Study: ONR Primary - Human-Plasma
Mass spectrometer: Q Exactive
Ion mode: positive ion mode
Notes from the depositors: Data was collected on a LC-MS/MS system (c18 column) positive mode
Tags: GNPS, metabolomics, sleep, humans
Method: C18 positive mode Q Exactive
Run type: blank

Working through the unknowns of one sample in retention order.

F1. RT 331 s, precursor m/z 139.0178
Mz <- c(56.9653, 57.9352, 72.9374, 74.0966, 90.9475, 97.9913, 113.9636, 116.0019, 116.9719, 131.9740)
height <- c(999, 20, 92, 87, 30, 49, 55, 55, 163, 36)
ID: Reads as inorganic or metal-containing ion. Confidence 0.80.

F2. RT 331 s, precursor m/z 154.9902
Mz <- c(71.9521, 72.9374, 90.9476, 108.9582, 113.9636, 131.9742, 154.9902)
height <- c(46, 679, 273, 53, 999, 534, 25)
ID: Reads as inorganic or metal-containing ion. Confidence 0.80.

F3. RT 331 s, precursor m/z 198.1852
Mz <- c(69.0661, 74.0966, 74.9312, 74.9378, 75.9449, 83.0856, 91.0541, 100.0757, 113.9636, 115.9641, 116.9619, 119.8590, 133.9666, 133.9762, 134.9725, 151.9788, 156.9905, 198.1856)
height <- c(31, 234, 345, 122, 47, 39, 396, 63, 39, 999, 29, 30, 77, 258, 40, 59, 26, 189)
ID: Ion formula C12H24NO+; adduct and structure open. This scan alone may not settle the call. Some main peaks are unassigned, so the spectrum may be mixed.

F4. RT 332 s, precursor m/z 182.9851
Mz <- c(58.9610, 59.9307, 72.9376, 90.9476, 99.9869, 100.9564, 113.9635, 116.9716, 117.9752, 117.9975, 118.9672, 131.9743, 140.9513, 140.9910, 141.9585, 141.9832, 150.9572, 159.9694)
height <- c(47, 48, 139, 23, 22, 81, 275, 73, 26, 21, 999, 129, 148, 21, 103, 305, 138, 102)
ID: Reads as inorganic or metal-containing ion. Confidence 0.80.

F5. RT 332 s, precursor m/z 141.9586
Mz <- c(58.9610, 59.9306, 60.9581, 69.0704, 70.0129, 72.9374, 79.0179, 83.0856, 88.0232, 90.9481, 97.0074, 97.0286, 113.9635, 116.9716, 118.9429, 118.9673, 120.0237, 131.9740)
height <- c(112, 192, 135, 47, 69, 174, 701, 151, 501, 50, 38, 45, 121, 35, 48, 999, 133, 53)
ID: Reads as inorganic or metal-containing ion. Confidence 0.80.

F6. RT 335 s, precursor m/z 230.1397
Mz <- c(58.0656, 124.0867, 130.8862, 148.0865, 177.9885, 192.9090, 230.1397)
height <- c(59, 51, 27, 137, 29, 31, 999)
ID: Likely formula C12H15N5 ([M+H]+, ion C12H16N5+). This scan alone may not settle the call. Confidence 0.80.
Assigned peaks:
m/z 58.0656 C3H8N+
m/z 124.0867 C6H10N3+
m/z 148.0865 C8H10N3+ (loss of C4H6N2)
m/z 230.1397 precursor

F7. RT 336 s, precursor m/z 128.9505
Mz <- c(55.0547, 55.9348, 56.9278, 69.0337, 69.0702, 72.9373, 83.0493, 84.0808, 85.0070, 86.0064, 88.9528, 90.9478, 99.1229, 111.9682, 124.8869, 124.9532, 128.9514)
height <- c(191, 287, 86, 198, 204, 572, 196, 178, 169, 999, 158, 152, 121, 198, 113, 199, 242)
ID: Likely iron adduct ion: FeC2H3NO2+. This scan alone may not settle the call. Confidence 0.95.

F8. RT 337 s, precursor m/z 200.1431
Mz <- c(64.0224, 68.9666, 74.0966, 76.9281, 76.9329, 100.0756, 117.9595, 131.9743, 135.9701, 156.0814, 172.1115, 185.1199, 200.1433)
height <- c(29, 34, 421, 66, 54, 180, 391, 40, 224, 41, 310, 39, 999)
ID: Ion formula C14H18N+; adduct and structure open. This scan alone may not settle the call.

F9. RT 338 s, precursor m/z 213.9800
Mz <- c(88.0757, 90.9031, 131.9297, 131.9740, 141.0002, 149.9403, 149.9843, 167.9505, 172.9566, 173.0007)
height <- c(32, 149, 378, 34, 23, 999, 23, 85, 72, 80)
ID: Reads as inorganic or metal-containing ion. Confidence 0.80.

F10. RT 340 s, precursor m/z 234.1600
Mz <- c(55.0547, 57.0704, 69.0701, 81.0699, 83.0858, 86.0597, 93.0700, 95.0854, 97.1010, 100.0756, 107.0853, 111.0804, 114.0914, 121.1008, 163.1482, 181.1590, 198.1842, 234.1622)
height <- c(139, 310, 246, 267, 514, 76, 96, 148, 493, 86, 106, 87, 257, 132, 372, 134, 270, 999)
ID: Formula candidates: C13H20N3O+, score 0.42. Mass differences fit HCl to 198.1842. Low-mass fragments fit 163.1482 C12H19+, 121.1008 C9H13+, 114.0914 C6H12NO+, 111.0804 C7H11O+, 107.0853 C8H11+, 100.0756 C5H10NO+, 97.1010 C7H13+, 95.0854 C7H11+, 93.0700 C7H9+, 86.0597 C4H8NO+, 83.0858 C6H11+, 81.0699 C6H9+, 69.0701 C5H9+, 57.0704 C4H9+, 55.0547 C4H7+.

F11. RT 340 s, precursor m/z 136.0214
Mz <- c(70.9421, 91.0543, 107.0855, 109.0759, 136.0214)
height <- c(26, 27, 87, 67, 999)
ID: Ion formula probably C7H6NS+.

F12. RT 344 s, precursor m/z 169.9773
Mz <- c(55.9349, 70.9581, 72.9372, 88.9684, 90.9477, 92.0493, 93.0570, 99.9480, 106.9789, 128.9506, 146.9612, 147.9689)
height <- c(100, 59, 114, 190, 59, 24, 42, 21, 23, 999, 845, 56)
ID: Reads as inorganic or metal-containing ion. Confidence 0.80.

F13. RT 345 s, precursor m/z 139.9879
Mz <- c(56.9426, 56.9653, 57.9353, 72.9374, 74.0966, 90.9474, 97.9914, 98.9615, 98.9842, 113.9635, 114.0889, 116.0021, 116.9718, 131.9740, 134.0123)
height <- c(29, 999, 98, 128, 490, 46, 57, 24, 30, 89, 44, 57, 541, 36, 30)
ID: Reads as inorganic or metal-containing ion. Confidence 0.80.

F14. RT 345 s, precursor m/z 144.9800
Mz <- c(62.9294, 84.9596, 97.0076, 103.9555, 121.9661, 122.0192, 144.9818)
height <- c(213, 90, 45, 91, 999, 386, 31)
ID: Reads as inorganic or metal-containing ion. Confidence 0.80.

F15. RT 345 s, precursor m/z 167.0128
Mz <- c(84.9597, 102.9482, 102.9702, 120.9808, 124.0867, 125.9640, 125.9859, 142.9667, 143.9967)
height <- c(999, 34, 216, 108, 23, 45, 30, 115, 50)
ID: Reads as inorganic or metal-containing ion. Confidence 0.80.

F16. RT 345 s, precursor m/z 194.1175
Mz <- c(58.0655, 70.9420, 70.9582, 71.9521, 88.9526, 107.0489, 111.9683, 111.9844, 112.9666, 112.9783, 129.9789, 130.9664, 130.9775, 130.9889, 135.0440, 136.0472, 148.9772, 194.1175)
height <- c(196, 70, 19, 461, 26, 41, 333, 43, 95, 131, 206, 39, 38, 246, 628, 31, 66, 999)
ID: Likely formula C11H16NO2 ([M]+, ion C11H16NO2+).

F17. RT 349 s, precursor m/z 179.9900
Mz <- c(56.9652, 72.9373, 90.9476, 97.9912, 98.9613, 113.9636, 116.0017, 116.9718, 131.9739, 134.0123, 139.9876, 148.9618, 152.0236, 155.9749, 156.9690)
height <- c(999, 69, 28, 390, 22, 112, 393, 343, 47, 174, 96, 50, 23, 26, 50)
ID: Reads as inorganic or metal-containing ion. Confidence 0.80.

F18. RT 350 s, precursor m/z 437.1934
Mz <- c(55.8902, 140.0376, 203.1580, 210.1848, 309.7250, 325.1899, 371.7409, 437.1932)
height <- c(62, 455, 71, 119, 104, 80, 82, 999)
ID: Ion formula probably C24H30NaO6+. This scan alone may not settle the call.

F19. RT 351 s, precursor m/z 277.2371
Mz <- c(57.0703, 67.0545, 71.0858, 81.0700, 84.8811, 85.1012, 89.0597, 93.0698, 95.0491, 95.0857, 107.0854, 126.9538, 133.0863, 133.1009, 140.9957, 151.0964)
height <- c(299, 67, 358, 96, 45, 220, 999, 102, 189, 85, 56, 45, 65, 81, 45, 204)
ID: Tentatively 2-[2-(2-nonoxyethoxy)ethoxy]ethanol, CCCCCCCCCOCCOCCOCCO (C15H32O4, [M+H]+). Class: Organooxygen compounds. Confidence 0.63.
Assigned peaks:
m/z 57.0703 C4H9+
m/z 67.0545 C5H7+
m/z 71.0858 C5H11+
m/z 81.0700 C6H9+
m/z 85.1012 C6H13+
m/z 93.0698 C7H9+
m/z 95.0491 C6H7O+
m/z 95.0857 C7H11+
m/z 107.0854 C8H11+
m/z 133.1009 C10H13+
m/z 151.0964 C6H15O4+
Chance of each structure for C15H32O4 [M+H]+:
2-[2-(2-nonoxyethoxy)ethoxy]ethanol, CCCCCCCCCOCCOCCOCCO, p=63%
something else, p=37%

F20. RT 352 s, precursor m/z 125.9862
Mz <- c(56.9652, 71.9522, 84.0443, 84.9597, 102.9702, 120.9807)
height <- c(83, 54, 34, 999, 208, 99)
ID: Likely calcium adduct ion: CaC3H4NO2+. Confidence 0.65.

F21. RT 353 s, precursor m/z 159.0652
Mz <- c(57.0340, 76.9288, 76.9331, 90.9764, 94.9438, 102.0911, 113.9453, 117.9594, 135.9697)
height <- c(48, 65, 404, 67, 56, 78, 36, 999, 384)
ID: Reads as inorganic or metal-containing ion. Confidence 0.80.

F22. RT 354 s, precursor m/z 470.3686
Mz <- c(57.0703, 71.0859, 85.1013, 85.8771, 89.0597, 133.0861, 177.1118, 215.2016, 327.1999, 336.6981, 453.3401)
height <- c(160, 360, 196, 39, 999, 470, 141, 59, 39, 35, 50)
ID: Tentatively CCCCCCCCCOCCOCCOCCOCCOCCOCCOCCO or a related isomer (C23H48O8, [M+NH4]+). Class: Organooxygen compounds. Confidence 0.52.
Assigned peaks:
m/z 57.0703 C4H9+
m/z 71.0859 C5H11+
m/z 85.1013 C6H13+
m/z 89.0597 C4H9O2+
m/z 133.0861 C6H13O3+
m/z 177.1118 C8H17O4+
Chance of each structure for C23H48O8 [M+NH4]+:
CCCCCCCCCOCCOCCOCCOCCOCCOCCOCCO, p=41%
CCC(C)CCCCCOCCOCCOCCOCCOCCOCCOCCO (in silico), p=3%
CC(C)CCCCCCOCCOCCOCCOCCOCCOCCOCCO (in silico), p=3%
something else, p=53%

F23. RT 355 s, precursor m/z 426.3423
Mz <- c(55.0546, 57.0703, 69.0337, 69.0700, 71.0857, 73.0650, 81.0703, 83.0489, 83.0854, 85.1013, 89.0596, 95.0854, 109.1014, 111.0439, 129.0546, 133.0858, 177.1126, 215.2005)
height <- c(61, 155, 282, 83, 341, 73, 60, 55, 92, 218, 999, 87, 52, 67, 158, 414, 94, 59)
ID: Tentatively CCCCCCCCCOCCOCCOCCOCCOCCOCCO or a related isomer (C21H44O7, [M+NH4]+). Confidence 0.52.
Assigned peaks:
m/z 55.0546 C4H7+
m/z 57.0703 C4H9+
m/z 69.0337 C4H5O+
m/z 69.0700 C5H9+
m/z 71.0857 C5H11+
m/z 73.0650 C4H9O+
m/z 81.0703 C6H9+
m/z 83.0489 C5H7O+
m/z 83.0854 C6H11+
m/z 85.1013 C6H13+
m/z 89.0596 C4H9O2+
m/z 95.0854 C7H11+
m/z 109.1014 C8H13+
m/z 111.0439 C6H7O2+
m/z 129.0546 C6H9O3+
m/z 133.0858 C6H13O3+
m/z 177.1126 C8H17O4+
m/z 215.2005 C13H27O2+
Chance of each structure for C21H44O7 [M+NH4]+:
CCCCCCCCCOCCOCCOCCOCCOCCOCCO, p=41%
CCC(C)CCCCCOCCOCCOCCOCCOCCOCCO (in silico), p=3%
something else, p=56%

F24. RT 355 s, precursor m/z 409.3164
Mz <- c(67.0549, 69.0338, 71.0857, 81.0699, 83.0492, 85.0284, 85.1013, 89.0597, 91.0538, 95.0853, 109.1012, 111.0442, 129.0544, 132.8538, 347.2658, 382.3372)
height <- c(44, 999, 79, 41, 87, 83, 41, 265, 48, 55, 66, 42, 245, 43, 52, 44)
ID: Likely formula C21H44O7 ([M+H]+, ion C21H45O7+). Class: Organooxygen compounds. This scan alone may not settle the call. Confidence 0.81.
Assigned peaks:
m/z 67.0549 C5H7+
m/z 69.0338 C4H5O+
m/z 71.0857 C5H11+
m/z 81.0699 C6H9+
m/z 83.0492 C5H7O+
m/z 85.0284 C4H5O2+
m/z 85.1013 C6H13+
m/z 89.0597 C4H9O2+
m/z 91.0538 C7H7+
m/z 95.0853 C7H11+
m/z 109.1012 C8H13+
m/z 111.0442 C6H7O2+
m/z 129.0544 C6H9O3+
Chance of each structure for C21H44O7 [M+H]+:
CCCCCCCCCOCCOCCOCCOCCOCCOCCO, p=30%
CC(C)CCCCCCOCCOCCOCCOCCOCCOCCO (in silico), p=4%
something else, p=66%

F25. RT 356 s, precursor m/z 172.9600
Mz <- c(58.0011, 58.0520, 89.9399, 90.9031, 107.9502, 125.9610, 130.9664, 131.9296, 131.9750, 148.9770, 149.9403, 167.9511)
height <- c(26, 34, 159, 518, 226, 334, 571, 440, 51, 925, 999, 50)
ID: Reads as inorganic or metal-containing ion. Confidence 0.80.
